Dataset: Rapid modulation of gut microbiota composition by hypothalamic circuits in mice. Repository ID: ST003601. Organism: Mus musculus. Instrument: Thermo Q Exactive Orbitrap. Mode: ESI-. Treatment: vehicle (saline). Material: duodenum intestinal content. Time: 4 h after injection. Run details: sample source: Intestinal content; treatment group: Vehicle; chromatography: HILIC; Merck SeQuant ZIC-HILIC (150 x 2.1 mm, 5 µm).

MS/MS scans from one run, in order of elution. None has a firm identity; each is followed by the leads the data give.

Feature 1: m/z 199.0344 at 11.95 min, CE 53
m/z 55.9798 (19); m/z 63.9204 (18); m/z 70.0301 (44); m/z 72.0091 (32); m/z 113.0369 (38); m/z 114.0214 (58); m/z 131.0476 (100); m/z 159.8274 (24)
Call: Low-mass fragments fit 72.0091 C2H2NO2-, 70.0301 C3H4NO-. No formula scored well. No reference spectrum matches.

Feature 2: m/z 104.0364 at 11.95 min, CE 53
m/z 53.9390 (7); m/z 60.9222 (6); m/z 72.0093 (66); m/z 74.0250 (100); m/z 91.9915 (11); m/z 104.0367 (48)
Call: Neutral losses: CH2O to 74.0250, CH4O to 72.0093. Low-mass fragments fit 74.0250 C2H4NO2-, 72.0093 C2H2NO2-. Commonly read as 74.0250 (glycinate), though other structures fit. No formula scored well. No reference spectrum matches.

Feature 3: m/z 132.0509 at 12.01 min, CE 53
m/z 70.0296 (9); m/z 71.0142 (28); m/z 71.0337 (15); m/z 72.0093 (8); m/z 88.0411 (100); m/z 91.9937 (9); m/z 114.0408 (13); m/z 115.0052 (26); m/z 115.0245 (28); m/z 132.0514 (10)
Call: Neutral losses: NH3 to 115.0245, H2O to 114.0408. No formula scored well. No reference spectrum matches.

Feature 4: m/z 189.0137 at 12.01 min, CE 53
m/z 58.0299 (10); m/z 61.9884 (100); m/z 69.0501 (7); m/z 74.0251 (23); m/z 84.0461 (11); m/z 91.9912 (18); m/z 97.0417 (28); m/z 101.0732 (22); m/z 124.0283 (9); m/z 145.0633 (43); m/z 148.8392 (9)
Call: Low-mass fragments fit 74.0251 C2H4NO2-, 58.0299 C2H4NO-. Commonly read as 74.0251 (glycinate), though other structures fit. No formula scored well. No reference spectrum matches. The spectrum may be mixed.

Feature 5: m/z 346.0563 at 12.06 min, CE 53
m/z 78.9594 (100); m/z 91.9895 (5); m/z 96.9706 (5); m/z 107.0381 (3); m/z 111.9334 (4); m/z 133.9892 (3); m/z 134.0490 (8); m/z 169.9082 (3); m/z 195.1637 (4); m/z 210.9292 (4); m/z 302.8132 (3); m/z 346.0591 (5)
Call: [M-H]- of C10H14N5O7P, probably adenosine 5'-monophosphate, Nc1ncnc2c1ncn2C1OC(COP(=O)(O)O)C(O)C1O.
Structure candidates for C10H14N5O7P [M-H]-, most likely first: adenosine 5'-monophosphate, Nc1ncnc2c1ncn2C1OC(COP(=O)(O)O)C(O)C1O, p=82% | other, p=18%

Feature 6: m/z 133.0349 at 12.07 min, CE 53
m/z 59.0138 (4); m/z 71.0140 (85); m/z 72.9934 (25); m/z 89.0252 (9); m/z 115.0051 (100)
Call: Low-mass fragments fit 71.0140 C3H3O2-. No formula scored well. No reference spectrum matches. The spectrum may be mixed.

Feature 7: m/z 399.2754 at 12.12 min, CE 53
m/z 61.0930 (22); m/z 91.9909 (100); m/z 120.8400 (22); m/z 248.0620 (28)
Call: Tentatively the lipid MG 18:2 (C21H38O4, [M+HCOO]-).

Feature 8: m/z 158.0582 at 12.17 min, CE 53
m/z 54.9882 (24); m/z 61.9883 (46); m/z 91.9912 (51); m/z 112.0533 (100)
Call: Neutral losses: CH2O2 to 112.0533. Ion formula probably C3H13NO4P-.

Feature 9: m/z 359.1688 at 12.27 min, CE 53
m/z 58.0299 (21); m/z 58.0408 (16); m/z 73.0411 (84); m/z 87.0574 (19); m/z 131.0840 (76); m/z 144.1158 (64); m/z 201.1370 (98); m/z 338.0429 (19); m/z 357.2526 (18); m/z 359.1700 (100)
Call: Fragment formulas: 87.0574 C3H7N2O-, 73.0411 C2H5N2O-, 58.0299 C2H4NO-. Ion formula probably C13H23N6O6-.

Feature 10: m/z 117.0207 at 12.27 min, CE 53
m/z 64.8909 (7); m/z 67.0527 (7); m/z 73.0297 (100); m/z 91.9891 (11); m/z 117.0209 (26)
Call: Ion formula C5HN4-; adduct and structure open. Another ion of the same compound would help confirm this.

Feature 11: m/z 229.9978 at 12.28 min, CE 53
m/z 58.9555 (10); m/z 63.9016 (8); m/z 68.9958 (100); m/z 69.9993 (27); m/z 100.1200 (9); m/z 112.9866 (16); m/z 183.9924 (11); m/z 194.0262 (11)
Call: Neutral losses: CH2O2 to 183.9924. Ion formula probably C4H3F6O4-. The selected precursor is its M+1 isotope peak.

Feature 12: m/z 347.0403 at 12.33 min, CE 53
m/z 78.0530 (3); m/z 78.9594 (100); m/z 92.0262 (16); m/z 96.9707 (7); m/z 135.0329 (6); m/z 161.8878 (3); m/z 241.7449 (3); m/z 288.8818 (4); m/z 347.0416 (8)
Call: Assigned ions: 96.9707 H2O4P-, 78.9594 O3P-. [M-H]- of C10H13N4O8P; probably Inosine-5'-monophosphate, O=c1nc[nH]c2c1ncn2C1OC(COP(=O)(O)O)C(O)C1O or a near isomer.
Structure candidates for C10H13N4O8P [M-H]-, most likely first: Inosine-5'-monophosphate, O=c1nc[nH]c2c1ncn2C1OC(COP(=O)(O)O)C(O)C1O, p=32% | Inosine 2'-phosphate, O=c1nc[nH]c2c1ncn2C1OC(CO)C(O)C1OP(=O)(O)O, p=5% | inosine 3'-monophosphate, O=P(O)(O)OC1C(CO)OC(n2cnc3c(O)ncnc32)C1O, p=4% | other, p=59%

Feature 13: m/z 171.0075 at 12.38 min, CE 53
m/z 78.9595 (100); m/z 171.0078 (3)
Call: Reads as inorganic or metal-containing ion.

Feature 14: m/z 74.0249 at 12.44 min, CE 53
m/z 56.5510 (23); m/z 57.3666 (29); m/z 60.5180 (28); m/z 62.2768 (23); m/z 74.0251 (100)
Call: Ion formula probably C2H4NO2-. Possibly formed in the source.

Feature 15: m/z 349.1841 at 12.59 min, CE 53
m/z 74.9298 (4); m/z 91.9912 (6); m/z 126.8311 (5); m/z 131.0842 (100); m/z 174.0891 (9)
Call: Ion formula probably C12H25N6O6-. Some main peaks are unassigned, so the spectrum may be mixed.

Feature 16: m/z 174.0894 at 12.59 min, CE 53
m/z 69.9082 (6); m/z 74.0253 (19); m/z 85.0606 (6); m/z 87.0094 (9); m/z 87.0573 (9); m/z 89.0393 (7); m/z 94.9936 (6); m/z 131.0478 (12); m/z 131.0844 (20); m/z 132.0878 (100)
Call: Neutral losses: HNCO to 131.0844. Low-mass fragments fit 74.0253 C2H4NO2-. Commonly read as 74.0253 (glycinate), though other structures fit. No formula scored well. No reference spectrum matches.

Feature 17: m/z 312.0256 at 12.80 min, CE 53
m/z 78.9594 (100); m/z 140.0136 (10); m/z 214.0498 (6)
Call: Tentative formulas, best first: C5H16NO10P2- 0.76. Assuming C5H16NO10P2-: peaks explained: 214.0498 C5H13NO6P-, 78.9594 O3P-. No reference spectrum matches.

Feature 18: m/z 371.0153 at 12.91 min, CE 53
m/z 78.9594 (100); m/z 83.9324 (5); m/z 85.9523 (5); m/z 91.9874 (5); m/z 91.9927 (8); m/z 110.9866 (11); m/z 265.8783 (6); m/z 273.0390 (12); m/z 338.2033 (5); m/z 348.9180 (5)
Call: Neutral losses: H3PO4 to 273.0390. Tentative formulas, best first: C7H17O13P2- 0.44; C8H13N4O9P2- 0.09. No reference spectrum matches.

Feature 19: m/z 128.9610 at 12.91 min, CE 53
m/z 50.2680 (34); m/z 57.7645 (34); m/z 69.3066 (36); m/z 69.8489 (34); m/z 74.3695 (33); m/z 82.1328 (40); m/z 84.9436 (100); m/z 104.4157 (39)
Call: Reads as inorganic or metal-containing ion. A better scan would help confirm this. The spectrum may be mixed.

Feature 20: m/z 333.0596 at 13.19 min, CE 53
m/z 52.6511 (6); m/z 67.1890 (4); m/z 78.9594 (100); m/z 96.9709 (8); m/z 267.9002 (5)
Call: Ion formula probably C9H18O11P-.
Structure candidates for C9H19O11P [M-H]-, most likely first: Glycerylphosphoinositol, O=P(O)(OCC(O)CO)OC1C(O)C(O)C(O)C(O)C1O, p=35% | O=P(O)(O)OCC(CO)OC1OC(CO)C(O)C(O)C1O, p=5% | O=P(O)(O)OC1C(O)C(CO)OC(OCC(O)CO)C1O, p=3% | other, p=57%

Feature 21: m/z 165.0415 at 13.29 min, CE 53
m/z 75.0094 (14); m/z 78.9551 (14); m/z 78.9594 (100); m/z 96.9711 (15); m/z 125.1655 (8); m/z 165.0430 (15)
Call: Ion formula probably C6H5N4O2-. Another ion of the same compound would help confirm this. Some main peaks are unassigned, so the spectrum may be mixed. The spectrum may be mixed.

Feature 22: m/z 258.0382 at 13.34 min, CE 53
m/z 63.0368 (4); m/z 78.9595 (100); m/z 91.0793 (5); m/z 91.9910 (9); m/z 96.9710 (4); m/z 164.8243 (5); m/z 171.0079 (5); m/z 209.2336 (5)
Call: [M-H]- of C6H14NO8P; best candidate, uncertain: glycero-3-phosphoserine, NC(COP(=O)(O)OCC(O)CO)C(=O)O. Class: Glycerophospholipids.
Structure candidates for C6H14NO8P [M-H]-, most likely first: glycero-3-phosphoserine, NC(COP(=O)(O)OCC(O)CO)C(=O)O, p=60% | NC(COP(=O)(O)OC(CO)CO)C(=O)O, p=5% | other, p=35%

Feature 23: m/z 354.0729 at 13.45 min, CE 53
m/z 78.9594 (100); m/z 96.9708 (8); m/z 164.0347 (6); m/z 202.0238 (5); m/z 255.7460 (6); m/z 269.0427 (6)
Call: Reads as inorganic or metal-containing ion.

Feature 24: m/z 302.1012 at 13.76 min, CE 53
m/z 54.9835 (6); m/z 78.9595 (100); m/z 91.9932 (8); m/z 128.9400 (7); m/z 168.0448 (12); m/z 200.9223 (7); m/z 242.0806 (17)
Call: Neutral losses: C2H4O2 to 242.0806. Ion formula C9H21NO8P-; adduct and structure open. A better scan would help confirm this.

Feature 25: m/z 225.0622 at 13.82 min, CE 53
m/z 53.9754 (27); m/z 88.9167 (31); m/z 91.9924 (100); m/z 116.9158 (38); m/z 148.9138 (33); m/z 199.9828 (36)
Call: Ion formula probably C7H13O8-. A better scan would help confirm this. Some main peaks are unassigned, so the spectrum may be mixed.
